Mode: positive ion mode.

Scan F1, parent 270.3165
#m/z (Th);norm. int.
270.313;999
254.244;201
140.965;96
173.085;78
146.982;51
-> Composition C18H40N+; not identified further. This scan alone may not settle the call. RT = 422 s

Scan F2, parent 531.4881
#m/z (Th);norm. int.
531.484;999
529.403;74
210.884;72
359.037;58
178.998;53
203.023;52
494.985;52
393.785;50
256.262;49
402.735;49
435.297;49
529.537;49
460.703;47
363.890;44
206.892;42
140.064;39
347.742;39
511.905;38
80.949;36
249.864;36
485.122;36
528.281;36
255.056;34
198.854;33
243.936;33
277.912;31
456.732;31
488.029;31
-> Composition C32H64N2NaO2+; not identified further. This ion alone may not settle the call. RT = 425 s

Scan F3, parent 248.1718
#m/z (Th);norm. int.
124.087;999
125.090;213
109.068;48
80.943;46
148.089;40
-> Tentative composition C12H19N6+. What was isolated is the M+1 isotope of that ion. RT = 426 s

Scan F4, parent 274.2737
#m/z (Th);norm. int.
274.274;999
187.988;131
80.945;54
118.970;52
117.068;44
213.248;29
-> Tentative composition C16H36NO2+. RT = 427 s

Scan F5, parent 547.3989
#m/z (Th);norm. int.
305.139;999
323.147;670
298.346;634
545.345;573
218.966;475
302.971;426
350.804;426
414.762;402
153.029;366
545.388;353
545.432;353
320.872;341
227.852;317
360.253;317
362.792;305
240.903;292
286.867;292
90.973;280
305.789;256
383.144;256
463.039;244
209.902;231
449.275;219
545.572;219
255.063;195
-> Composition C33H55O6+; not identified further. This scan alone may not settle the call. Some main peaks are unassigned, so the spectrum may be mixed. RT = 429 s

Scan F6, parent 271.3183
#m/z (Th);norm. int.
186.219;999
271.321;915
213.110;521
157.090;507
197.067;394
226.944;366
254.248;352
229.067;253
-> Tentative composition C18H40N+. What was isolated is the M+1 isotope of that ion. RT = 436 s

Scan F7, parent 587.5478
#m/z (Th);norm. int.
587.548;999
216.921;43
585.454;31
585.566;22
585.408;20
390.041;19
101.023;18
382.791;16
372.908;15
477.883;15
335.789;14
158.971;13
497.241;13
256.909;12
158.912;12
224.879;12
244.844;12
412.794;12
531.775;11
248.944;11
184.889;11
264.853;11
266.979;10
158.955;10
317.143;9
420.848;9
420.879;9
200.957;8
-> Composition C36H72N2NaO2+; not identified further. This ion alone may not settle the call. RT = 446 s

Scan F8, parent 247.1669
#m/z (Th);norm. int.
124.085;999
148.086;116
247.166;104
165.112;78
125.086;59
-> Tentative composition C12H19N6+. RT = 446 s.
Annotated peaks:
  124.085 C6H10N3+ loss of C6H9N3
  148.086 C8H10N3+ loss of C4H9N3
  165.112 C8H13N4+ loss of C4H6N2
  247.166 C12H19N6+ (precursor)

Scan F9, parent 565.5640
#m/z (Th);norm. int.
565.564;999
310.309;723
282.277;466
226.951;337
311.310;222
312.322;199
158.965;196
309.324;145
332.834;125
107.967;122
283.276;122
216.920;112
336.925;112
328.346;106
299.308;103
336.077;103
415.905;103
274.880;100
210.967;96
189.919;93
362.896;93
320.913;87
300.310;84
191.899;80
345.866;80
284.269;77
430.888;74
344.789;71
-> Composition C36H73N2O2+; not identified further. This scan alone may not settle the call. RT = 446 s

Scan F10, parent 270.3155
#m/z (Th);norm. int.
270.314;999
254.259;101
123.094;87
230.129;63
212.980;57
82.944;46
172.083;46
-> Composition C18H40N+; not identified further. This scan alone may not settle the call. RT = 446 s

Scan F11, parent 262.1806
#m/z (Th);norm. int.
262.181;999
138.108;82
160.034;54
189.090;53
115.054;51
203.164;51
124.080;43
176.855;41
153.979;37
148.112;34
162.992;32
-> Tentative composition C16H24NO2+. This scan alone may not settle the call. RT = 448 s

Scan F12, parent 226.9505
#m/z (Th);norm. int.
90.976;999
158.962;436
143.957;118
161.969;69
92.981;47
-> Probably not a sample metabolite as such: salt cluster ion, C3HO4F3Na3+. This scan alone may not settle the call. RT = 448 s

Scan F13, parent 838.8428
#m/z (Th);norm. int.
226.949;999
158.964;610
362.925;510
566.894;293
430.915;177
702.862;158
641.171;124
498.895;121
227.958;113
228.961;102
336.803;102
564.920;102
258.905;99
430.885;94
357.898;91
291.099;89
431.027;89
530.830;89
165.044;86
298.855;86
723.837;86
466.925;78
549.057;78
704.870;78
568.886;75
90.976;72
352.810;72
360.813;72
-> Probably not a sample metabolite as such: salt cluster ion, C12H12O24Na13+. This scan alone may not settle the call. RT = 449 s

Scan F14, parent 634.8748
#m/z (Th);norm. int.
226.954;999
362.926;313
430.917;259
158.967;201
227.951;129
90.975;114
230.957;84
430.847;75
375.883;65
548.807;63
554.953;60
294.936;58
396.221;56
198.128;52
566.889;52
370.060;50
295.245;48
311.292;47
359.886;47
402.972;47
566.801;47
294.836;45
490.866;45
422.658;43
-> Reads as inorganic or metal-containing ion. RT = 449 s

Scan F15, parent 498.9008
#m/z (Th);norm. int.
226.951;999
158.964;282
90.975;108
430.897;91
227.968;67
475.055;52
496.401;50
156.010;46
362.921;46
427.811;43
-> Reads as inorganic or metal-containing ion. RT = 449 s

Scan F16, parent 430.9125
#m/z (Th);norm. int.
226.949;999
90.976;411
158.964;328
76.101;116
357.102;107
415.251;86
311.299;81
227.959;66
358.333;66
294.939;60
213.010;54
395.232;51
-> Reads as inorganic or metal-containing ion. RT = 450 s

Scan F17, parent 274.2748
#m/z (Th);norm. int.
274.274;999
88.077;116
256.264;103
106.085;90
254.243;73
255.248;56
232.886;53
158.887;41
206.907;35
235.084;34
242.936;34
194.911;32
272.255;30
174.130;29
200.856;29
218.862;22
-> Tentative composition C16H36NO2+. RT = 450 s

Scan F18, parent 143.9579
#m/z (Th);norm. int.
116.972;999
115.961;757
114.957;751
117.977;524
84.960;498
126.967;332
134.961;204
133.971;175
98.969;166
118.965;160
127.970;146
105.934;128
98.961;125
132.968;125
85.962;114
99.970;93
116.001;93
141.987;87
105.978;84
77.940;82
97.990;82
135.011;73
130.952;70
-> Reads as inorganic or metal-containing ion. RT = 451 s

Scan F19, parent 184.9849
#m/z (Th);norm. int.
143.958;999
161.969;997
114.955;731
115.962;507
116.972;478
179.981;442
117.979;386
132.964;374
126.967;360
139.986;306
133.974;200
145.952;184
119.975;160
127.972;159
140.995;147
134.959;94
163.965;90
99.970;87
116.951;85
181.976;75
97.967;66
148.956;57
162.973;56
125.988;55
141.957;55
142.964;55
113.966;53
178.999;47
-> Reads as inorganic or metal-containing ion. RT = 451 s

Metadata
Sample origin: Homo sapiens
MS platform: maXis
Study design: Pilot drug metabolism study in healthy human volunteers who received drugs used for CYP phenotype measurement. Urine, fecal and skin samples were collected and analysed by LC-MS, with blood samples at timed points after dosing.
Data set: DrugMetabolism
Keywords: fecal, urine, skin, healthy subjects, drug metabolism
